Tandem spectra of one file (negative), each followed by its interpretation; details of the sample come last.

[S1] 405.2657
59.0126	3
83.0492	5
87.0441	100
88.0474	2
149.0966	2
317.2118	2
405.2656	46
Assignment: Tentative formulas, best first: C25H33N4O- 0.59. Top candidate: [M-H]- of C25H34N4O. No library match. CE 27.5.

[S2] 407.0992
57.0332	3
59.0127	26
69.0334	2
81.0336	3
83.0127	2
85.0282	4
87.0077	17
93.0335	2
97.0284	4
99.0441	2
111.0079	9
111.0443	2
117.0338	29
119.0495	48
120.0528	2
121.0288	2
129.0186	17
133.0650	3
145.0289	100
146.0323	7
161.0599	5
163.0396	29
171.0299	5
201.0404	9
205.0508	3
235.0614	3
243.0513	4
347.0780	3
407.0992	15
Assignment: Reads as metal adduct ion. Confidence 0.55. CE 27.5.

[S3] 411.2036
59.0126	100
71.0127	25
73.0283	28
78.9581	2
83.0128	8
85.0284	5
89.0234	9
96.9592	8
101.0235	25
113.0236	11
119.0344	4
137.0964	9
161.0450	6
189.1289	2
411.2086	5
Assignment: Tentative formulas, best first: C22H27N4O4- 0.43. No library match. CE 27.5.

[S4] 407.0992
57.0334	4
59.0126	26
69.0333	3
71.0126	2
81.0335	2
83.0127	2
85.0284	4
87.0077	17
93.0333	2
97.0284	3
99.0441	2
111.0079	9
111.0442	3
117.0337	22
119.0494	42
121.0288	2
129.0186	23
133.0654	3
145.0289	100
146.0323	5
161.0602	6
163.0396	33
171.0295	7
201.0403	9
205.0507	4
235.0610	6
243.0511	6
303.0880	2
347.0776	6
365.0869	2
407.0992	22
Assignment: Reads as metal adduct ion. Confidence 0.55. CE 27.5.

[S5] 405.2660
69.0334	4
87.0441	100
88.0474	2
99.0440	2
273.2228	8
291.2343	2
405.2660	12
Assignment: Tentative formulas, best first: C25H33N4O- 0.83. Top candidate: [M-H]- of C25H34N4O. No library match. CE 27.5.

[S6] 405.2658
59.0127	7
69.0334	19
71.0491	8
83.0492	2
87.0077	2
87.0442	39
97.0649	4
99.0439	1
109.0650	2
121.0652	3	C8H9O-
123.0809	11	C8H11O-
125.0965	3
135.0808	2
149.1328	2
163.1129	4	C11H15O-
187.1126	1
203.1442	2	C14H19O-
205.1232	2	C13H17O2-
205.1600	3	C14H21O-
217.1613	1
219.1390	2
219.1749	2
221.1906	5
245.1922	2	C17H25O-
257.1917	2	C18H25O-
271.2091	2
273.2236	5	C19H29O-
275.2030	6	C18H27O2-
289.2183	23	C19H29O2-
290.2212	3
291.2008	2
291.2336	42	C19H31O2-
292.2374	5
317.2142	5	C20H29O3-
335.2261	2
405.2659	100	C24H37O5- precursor
Assignment: Tentative composition C24H37O5-. Confidence 0.83. CE 27.5.

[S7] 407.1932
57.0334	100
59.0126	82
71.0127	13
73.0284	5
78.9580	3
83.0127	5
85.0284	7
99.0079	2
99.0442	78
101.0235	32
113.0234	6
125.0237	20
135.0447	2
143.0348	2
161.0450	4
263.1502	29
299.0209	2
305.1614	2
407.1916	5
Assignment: Tentative formulas, best first: C19H27N4O6- 0.20. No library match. CE 27.5.

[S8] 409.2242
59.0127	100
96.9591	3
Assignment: Tentative composition C22H33O7-. CE 27.5.

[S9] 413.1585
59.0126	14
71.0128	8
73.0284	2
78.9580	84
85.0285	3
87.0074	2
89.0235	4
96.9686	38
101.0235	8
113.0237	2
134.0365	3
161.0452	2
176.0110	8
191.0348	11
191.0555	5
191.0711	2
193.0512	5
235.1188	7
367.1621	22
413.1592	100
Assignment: C16H30O10P-; most likely C16H31O10P as [M-H]-. No structure assigned. CE 27.5.

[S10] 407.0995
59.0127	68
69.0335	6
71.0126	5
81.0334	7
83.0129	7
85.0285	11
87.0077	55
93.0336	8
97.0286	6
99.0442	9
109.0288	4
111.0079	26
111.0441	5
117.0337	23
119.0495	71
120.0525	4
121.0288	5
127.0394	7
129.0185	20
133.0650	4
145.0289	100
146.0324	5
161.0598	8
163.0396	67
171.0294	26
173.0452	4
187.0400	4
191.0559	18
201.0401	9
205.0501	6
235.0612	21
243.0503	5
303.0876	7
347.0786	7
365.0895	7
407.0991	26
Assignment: Reads as metal adduct ion. Confidence 0.55. CE 27.5.

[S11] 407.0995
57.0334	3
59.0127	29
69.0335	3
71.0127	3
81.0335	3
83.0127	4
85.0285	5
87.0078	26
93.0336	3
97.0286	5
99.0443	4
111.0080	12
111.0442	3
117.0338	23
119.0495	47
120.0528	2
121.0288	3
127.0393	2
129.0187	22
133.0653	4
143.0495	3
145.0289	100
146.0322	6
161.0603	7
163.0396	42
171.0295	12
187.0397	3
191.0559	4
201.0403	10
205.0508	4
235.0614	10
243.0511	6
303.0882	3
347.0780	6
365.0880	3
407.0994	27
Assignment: Reads as metal adduct ion. Confidence 0.55. CE 27.5.

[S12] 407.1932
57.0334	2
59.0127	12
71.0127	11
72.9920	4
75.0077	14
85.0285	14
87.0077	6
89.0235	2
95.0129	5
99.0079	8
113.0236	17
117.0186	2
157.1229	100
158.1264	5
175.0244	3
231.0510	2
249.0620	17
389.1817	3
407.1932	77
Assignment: Tentative formulas, best first: C19H27N4O6- 0.17. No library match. CE 27.5.

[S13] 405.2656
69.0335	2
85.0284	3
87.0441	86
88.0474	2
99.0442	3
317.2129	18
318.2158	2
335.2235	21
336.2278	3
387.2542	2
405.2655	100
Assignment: Tentative formulas, best first: C25H33N4O- 0.14. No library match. CE 27.5.

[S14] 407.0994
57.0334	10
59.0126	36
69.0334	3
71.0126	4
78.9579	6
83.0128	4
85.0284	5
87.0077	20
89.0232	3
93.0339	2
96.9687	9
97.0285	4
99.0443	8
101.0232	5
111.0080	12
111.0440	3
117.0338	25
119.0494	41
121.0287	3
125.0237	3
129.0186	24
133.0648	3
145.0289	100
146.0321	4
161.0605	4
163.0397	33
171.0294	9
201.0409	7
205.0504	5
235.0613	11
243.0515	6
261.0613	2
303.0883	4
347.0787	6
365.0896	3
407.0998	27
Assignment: Reads as metal adduct ion. Confidence 0.55. CE 27.5.

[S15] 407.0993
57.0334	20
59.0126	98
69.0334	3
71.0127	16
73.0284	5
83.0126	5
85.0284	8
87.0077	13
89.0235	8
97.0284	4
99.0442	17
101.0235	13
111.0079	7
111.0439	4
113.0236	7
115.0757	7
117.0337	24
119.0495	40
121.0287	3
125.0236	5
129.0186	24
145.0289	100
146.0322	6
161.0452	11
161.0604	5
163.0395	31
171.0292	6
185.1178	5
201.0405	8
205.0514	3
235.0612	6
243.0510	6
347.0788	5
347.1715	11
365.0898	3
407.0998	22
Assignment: Reads as metal adduct ion. Confidence 0.55. CE 27.5.

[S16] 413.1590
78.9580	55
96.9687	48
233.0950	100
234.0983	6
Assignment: Composition C16H30O10P-; not identified further. CE 27.5.

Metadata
Species named by the depositors: Solidago canadensis
Acquired on: Q Exactive
Dataset: Reference metabolome of Solidago canadensis, several tissues, redundant spectra removed
